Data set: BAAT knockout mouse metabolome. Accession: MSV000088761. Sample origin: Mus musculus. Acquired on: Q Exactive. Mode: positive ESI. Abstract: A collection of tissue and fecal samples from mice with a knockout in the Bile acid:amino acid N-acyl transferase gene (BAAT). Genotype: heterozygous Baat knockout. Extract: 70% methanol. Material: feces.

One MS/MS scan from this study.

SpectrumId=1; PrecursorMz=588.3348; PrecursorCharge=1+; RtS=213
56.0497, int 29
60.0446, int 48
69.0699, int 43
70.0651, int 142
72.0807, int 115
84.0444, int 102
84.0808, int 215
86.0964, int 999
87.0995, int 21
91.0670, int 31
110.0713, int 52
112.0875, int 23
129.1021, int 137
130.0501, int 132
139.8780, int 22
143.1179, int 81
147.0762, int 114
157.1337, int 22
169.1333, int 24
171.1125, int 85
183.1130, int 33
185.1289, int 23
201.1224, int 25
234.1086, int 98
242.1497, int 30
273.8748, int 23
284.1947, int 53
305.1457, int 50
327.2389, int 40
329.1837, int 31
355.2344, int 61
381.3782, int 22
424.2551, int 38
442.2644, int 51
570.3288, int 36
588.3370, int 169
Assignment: Tentative composition C25H46N7O9+. This ion alone may not settle the call. (p = 0.64)
